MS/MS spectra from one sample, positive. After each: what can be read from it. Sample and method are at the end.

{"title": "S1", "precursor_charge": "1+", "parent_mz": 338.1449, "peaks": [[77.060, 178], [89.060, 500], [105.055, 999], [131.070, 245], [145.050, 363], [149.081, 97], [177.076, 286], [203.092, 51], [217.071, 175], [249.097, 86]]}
Likely formula C13H20O9 ([M+NH4]+, ion C13H24NO9+). Estimated probability 0.72. It comes off at 8.3 min.
Annotated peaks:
77.060 C3H9O2+
89.060 C4H9O2+
105.055 C4H9O3+
131.070 C6H11O3+
145.050 C6H9O4+ (loss of C7H15NO5)
149.081 C6H13O4+ (loss of C7H11NO5)
177.076 C7H13O5+ (loss of C6H11NO4)
203.092 C9H15O5+ (loss of C4H9NO4)
217.071 C9H13O6+ (loss of C4H11NO3)
249.097 C10H17O7+ (loss of C3H7NO2)
Structure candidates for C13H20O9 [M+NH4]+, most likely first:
COC(C)C(=O)OC(C)C(=O)OC(C)C(=O)OC(C)C(=O)O: 18%
COC(=O)C(C)OC(=O)C(C)OC(=O)C(C)OC(=O)C(C)O (in silico): 13%
something else: 69%

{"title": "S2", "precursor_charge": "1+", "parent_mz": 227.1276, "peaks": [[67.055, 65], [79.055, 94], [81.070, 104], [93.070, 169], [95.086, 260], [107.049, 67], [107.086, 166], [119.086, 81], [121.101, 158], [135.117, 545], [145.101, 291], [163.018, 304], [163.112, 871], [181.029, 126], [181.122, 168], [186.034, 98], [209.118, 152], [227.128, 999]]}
Likely formula C12H18O4 ([M+H]+, ion C12H19O4+). Estimated probability 0.90. It comes off at 8.3 min.
Annotated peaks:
67.055 C5H7+ (loss of C7H12O4)
79.055 C6H7+ (loss of C6H12O4)
81.070 C6H9+ (loss of C6H10O4)
93.070 C7H9+ (loss of C5H10O4)
95.086 C7H11+ (loss of C5H8O4)
107.049 C7H7O+ (loss of C5H12O3)
107.086 C8H11+ (loss of C4H8O4)
119.086 C9H11+ (loss of C3H8O4)
121.101 C9H13+ (loss of C3H6O4)
135.117 C10H15+ (loss of C2H4O4)
145.101 C11H13+ (loss of CH6O4)
163.112 C11H15O+ (loss of CH2O2 + H2O)
181.122 C11H17O2+ (loss of CH2O2)
209.118 C12H17O3+ (loss of H2O)
227.128 C12H19O4+ (precursor)

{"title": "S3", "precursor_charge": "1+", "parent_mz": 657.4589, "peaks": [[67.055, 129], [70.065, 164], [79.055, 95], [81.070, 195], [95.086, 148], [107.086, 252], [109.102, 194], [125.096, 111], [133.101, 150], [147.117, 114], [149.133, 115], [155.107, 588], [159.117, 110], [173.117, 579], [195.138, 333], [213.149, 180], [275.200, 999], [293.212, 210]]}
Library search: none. Candidate ion formulas, none certain: C37H61N4O6+ (score 0.10, explains 100%). Low-mass fragments fit 173.117 C9H17O3+, 159.117 C12H15+, 155.107 C9H15O2+, 149.133 C11H17+, 147.117 C11H15+, 133.101 C10H13+, 125.096 C8H13O+, 109.102 C8H13+, 107.086 C8H11+, 95.086 C7H11+, 81.070 C6H9+, 79.055 C6H7+, 70.065 C4H8N+, 67.055 C5H7+. It comes off at 8.6 min.

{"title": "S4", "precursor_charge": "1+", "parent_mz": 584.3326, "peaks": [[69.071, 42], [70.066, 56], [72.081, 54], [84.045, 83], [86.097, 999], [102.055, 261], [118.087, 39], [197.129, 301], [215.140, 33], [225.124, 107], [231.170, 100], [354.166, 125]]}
Likely formula C27H45N5O9 ([M+H]+, ion C27H46N5O9+). Estimated probability 0.85. It comes off at 7.4 min.
Annotated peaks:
69.071 C5H9+
70.066 C4H8N+
72.081 C4H10N+
84.045 C4H6NO+
86.097 C5H12N+
102.055 C4H8NO2+
197.129 C10H17N2O2+
225.124 C11H17N2O3+
231.170 C11H23N2O3+
354.166 C16H24N3O6+
Structure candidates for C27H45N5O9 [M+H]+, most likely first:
CCC(C)C(NC(=O)C1CCC(=O)N1)C(=O)NC(CCC(=O)O)C(=O)NC(C(=O)NC(C(=O)O)C(C)C)C(C)CC (in silico): 15%
something else: 85%

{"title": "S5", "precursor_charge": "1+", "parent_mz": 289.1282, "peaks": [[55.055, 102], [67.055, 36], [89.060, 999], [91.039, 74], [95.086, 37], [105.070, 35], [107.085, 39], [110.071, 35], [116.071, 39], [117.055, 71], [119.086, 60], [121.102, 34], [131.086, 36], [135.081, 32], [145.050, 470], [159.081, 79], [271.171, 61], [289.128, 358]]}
Best ion formula, uncertain: C13H21O7+. Estimated probability 0.75. It comes off at 8.0 min.
Annotated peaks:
55.055 C4H7+
89.060 C4H9O2+
91.039 C3H7O3+ (loss of C10H14O4)
117.055 C5H9O3+ (loss of C8H12O4)
119.086 C9H11+ (loss of C4H10O7)
145.050 C6H9O4+ (loss of C7H12O3)
159.081 C11H11O+ (loss of C2H10O6)
289.128 C13H21O7+ (precursor)

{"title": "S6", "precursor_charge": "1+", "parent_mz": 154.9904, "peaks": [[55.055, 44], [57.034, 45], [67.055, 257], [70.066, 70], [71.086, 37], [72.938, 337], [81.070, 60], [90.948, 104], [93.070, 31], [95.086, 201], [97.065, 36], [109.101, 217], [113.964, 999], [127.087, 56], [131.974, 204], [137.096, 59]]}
Likely iron adduct ion: FeC4H7N2O+. Estimated probability 0.91. It comes off at 8.4 min.

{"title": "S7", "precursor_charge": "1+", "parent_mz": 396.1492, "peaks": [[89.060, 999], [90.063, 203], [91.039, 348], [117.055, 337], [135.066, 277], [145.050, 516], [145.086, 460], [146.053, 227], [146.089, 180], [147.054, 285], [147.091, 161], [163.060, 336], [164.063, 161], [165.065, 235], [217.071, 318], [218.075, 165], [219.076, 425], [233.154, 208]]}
Best ion formula, uncertain: C15H26NO11+. This scan alone may not settle the call. Estimated probability 0.87. It comes off at 8.0 min.
Annotated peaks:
89.060 C4H9O2+
91.039 C3H7O3+
117.055 C5H9O3+
135.066 C5H11O4+
145.050 C6H9O4+
145.086 C7H13O3+
163.060 C6H11O5+
217.071 C9H13O6+ (loss of C6H13NO5)

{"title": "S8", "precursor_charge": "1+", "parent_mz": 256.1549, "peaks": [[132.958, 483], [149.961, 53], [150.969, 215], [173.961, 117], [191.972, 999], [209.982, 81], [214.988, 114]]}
Likely inorganic or metal-containing ion. Estimated probability 0.80. It comes off at 7.2 min.

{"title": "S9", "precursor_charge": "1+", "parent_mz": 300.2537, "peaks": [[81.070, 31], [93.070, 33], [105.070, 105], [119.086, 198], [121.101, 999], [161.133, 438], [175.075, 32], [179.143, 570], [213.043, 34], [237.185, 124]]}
Likely formula C17H30O3 ([M+NH4]+, ion C17H34NO3+). Estimated probability 0.79. It comes off at 8.2 min.
Annotated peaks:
105.070 C8H9+ (loss of C9H25NO3)
119.086 C9H11+ (loss of C8H23NO3)
121.101 C9H13+ (loss of C8H21NO3)
161.133 C12H17+ (loss of C5H17NO3)
237.185 C15H25O2+ (loss of C2H9NO)

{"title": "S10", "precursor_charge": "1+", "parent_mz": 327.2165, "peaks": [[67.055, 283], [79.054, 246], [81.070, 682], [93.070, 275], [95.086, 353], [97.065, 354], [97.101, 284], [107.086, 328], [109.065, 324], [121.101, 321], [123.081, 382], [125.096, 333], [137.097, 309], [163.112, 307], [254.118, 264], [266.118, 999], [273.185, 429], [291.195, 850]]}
Likely formula C18H30O5 ([M+H]+, ion C18H31O5+). Estimated probability 0.77. It comes off at 7.2 min.
Annotated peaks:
67.055 C5H7+
79.054 C6H7+
81.070 C6H9+
93.070 C7H9+
95.086 C7H11+
97.065 C6H9O+
97.101 C7H13+
107.086 C8H11+
109.065 C7H9O+
121.101 C9H13+
123.081 C8H11O+
125.096 C8H13O+
137.097 C9H13O+ (loss of C9H18O4)
163.112 C11H15O+ (loss of C7H16O4)
273.185 C18H25O2+ (loss of 3 H2O)
291.195 C18H27O3+ (loss of 2 H2O)

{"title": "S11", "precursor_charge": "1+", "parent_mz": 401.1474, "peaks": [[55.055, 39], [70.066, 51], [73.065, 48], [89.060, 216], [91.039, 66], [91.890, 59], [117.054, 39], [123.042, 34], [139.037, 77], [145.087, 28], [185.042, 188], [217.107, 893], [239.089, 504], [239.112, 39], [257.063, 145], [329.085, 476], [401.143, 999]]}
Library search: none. Formula: undetermined. Low-mass fragments fit 91.039 C3H7O3+, 89.060 C4H9O2+, 73.065 C4H9O+, 70.066 C4H8N+. It comes off at 7.9 min.

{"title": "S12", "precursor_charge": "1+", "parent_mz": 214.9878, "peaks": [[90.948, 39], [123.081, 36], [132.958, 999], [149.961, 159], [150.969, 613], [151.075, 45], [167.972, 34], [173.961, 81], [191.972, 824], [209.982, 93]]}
Likely inorganic or metal-containing ion. Estimated probability 0.80. It comes off at 7.2 min.

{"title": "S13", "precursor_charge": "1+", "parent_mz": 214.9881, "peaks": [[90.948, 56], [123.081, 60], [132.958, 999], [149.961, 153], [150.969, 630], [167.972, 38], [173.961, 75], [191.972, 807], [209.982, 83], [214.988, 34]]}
Likely inorganic or metal-containing ion. Estimated probability 0.80. It comes off at 8.1 min.

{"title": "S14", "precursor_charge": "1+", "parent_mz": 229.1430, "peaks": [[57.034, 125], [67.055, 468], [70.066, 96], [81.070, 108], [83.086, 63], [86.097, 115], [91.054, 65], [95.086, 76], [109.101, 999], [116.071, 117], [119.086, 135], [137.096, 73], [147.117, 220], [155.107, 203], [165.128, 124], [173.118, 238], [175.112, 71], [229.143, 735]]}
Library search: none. Formula: undetermined. Mass differences fit CH2O2 + H2O to 165.128. Low-mass fragments fit 173.118 C9H17O3+, 165.128 C11H17O+, 155.107 C9H15O2+, 137.096 C9H13O+, 109.101 C8H13+, 95.086 C7H11+, 86.097 C5H12N+, 83.086 C6H11+, 81.070 C6H9+, 70.066 C4H8N+, 67.055 C5H7+, 57.034 C3H5O+. It comes off at 8.6 min.

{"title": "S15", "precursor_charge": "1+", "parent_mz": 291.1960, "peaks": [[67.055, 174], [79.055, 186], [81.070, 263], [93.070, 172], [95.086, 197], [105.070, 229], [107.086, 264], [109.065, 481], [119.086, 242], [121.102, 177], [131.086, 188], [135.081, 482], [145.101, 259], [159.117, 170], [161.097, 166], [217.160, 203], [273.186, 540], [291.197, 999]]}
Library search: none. Formula: undetermined. Mass differences fit H2O to 273.186. Low-mass fragments fit 159.117 C12H15+, 145.101 C11H13+, 135.081 C9H11O+, 131.086 C10H11+, 121.102 C9H13+, 119.086 C9H11+, 109.065 C7H9O+, 107.086 C8H11+, 105.070 C8H9+, 95.086 C7H11+, 93.070 C7H9+, 81.070 C6H9+, 79.055 C6H7+, 67.055 C5H7+. It comes off at 7.1 min.

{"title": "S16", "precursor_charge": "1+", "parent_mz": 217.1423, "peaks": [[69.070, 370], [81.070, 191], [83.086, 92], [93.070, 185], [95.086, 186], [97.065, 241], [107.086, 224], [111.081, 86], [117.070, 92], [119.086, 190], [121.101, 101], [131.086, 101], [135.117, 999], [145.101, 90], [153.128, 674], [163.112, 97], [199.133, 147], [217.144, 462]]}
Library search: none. Formula: undetermined. Low-mass fragments fit 153.128 C10H17O+, 111.081 C7H11O+, 97.065 C6H9O+, 95.086 C7H11+, 83.086 C6H11+, 81.070 C6H9+, 69.070 C5H9+. It comes off at 8.7 min.

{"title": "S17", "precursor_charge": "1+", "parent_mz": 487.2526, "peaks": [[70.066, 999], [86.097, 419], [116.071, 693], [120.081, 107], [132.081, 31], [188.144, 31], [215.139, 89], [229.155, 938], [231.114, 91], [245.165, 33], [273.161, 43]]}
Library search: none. Formula: undetermined. Low-mass fragments fit 120.081 C8H10N+, 116.071 C5H10NO2+, 86.097 C5H12N+, 70.066 C4H8N+. It comes off at 7.7 min.

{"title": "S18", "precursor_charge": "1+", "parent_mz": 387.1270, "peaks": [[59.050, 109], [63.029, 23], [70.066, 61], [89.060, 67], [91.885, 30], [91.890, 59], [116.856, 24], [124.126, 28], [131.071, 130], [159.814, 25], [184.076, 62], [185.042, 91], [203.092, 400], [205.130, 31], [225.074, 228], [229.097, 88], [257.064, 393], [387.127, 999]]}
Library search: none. Formula: undetermined. Mass differences fit C6H10O5 to 225.074. Low-mass fragments fit 131.071 C6H11O3+, 89.060 C4H9O2+, 70.066 C4H8N+, 59.050 C3H7O+. It comes off at 7.3 min.

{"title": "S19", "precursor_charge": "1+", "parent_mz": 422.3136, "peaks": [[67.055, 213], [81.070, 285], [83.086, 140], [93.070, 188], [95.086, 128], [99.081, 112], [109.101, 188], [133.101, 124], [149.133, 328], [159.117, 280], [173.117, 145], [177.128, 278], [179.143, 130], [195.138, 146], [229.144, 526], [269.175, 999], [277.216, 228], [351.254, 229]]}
Best ion formula, uncertain: C21H44NO7+. This scan alone may not settle the call. Estimated probability 0.50. It comes off at 8.5 min.
Annotated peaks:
67.055 C5H7+
81.070 C6H9+
83.086 C6H11+
93.070 C7H9+
95.086 C7H11+
99.081 C6H11O+
109.101 C8H13+
133.101 C10H13+
149.133 C11H17+
159.117 C12H15+
173.117 C9H17O3+
177.128 C12H17O+
179.143 C12H19O+
195.138 C12H19O2+
229.144 C12H21O4+ (loss of C9H23NO3)
277.216 C18H29O2+ (loss of C3H15NO5)
351.254 C21H35O4+ (loss of H9NO3)

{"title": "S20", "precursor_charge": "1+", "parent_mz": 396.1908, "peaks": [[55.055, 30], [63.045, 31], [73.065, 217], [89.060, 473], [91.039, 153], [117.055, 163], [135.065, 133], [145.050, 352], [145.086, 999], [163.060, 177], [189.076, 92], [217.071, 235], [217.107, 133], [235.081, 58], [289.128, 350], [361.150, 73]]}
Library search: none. Formula: undetermined. Low-mass fragments fit 163.060 C6H11O5+, 145.086 C7H13O3+, 145.050 C6H9O4+, 135.065 C5H11O4+, 117.055 C5H9O3+, 91.039 C3H7O3+, 89.060 C4H9O2+, 73.065 C4H9O+. It comes off at 8.0 min.

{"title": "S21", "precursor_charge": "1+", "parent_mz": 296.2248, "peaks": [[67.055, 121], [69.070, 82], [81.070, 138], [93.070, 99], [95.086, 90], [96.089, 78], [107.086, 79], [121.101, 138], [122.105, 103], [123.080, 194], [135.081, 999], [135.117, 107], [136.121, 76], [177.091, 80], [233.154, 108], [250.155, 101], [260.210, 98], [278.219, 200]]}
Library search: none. Formula: undetermined. Low-mass fragments fit 95.086 C7H11+, 93.070 C7H9+, 81.070 C6H9+, 69.070 C5H9+, 67.055 C5H7+. It comes off at 8.6 min.

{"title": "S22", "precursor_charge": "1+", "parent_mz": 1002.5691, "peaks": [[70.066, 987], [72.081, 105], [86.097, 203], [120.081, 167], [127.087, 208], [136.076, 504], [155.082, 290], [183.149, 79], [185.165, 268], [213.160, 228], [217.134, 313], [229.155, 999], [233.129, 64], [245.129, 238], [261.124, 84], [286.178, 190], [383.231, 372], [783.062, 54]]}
Likely formula C52H75N9O11 ([M+H]+, ion C52H76N9O11+). Estimated probability 0.78. It comes off at 7.2 min.
Annotated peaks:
70.066 C4H8N+
72.081 C4H10N+
86.097 C5H12N+
120.081 C8H10N+
127.087 C6H11N2O+
136.076 C8H10NO+
155.082 C7H11N2O2+
183.149 C10H19N2O+
185.165 C10H21N2O+
213.160 C11H21N2O2+
217.134 C13H17N2O+
229.155 C11H21N2O3+
233.129 C13H17N2O2+
245.129 C14H17N2O2+
261.124 C14H17N2O3+

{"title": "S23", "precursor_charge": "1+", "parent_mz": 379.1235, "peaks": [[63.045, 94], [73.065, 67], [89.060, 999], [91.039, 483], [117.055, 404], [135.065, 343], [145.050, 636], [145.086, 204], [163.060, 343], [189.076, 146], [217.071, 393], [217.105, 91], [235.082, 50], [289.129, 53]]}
Best ion formula, uncertain: C15H23O11+. Estimated probability 0.67. It comes off at 7.9 min.
Annotated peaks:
63.045 C2H7O2+
73.065 C4H9O+
89.060 C4H9O2+
91.039 C3H7O3+
117.055 C5H9O3+
135.065 C5H11O4+
145.050 C6H9O4+
145.086 C7H13O3+
163.060 C6H11O5+
189.076 C8H13O5+ (loss of C7H10O6)
217.071 C9H13O6+ (loss of C6H10O5)
235.082 C9H15O7+ (loss of C6H8O4)
289.129 C13H21O7+ (loss of C2H2O4)

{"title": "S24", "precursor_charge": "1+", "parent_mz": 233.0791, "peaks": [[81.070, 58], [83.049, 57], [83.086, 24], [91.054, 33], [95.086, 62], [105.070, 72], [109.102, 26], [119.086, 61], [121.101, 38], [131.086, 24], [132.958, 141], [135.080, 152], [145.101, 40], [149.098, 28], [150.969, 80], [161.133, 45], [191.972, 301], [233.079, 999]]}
Likely formula C11H14O4 ([M+Na]+, ion C11H14NaO4+). This ion alone may not settle the call. Estimated probability 0.85. It comes off at 7.3 min.
Annotated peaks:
81.070 C6H9+ (loss of C5H5NaO4)
83.049 C5H7O+ (loss of C6H7NaO3)
83.086 C6H11+ (loss of C5H3NaO4)
91.054 C7H7+ (loss of C4H7NaO4)
95.086 C7H11+ (loss of C4H3NaO4)
105.070 C8H9+ (loss of C3H5NaO4)
109.102 C8H13+ (loss of C3HNaO4)
119.086 C9H11+ (loss of C2H3NaO4)
121.101 C9H13+ (loss of C2HNaO4)
131.086 C10H11+ (loss of CH3NaO4)
135.080 C9H11O+ (loss of C2H3NaO3)
233.079 C11H14NaO4+ (precursor)

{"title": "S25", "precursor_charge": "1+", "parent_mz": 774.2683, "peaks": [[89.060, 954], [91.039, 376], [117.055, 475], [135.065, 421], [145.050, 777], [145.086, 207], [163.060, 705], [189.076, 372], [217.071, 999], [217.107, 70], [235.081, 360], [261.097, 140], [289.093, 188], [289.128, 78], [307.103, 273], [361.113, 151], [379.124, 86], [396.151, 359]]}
Best ion formula, uncertain: C30H48NO22+. Estimated probability 0.82. It comes off at 7.9 min.
Annotated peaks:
89.060 C4H9O2+
91.039 C3H7O3+
117.055 C5H9O3+
135.065 C5H11O4+
145.050 C6H9O4+
145.086 C7H13O3+
163.060 C6H11O5+
189.076 C8H13O5+
217.071 C9H13O6+
217.107 C10H17O5+
235.081 C9H15O7+
261.097 C11H17O7+
289.093 C12H17O8+
289.128 C13H21O7+
307.103 C12H19O9+
361.113 C15H21O10+
379.124 C15H23O11+
396.151 C15H26NO11+

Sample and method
Source: Bacteroides thetaiotaomicron
MS platform: Q Exactive
Method: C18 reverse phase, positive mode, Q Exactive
Medium: PSB
Extract: C18 SPE, methanol-water (1:1)
Strain: VPI-5482
Time: 0 h
Treatment: Pickles extract
Study: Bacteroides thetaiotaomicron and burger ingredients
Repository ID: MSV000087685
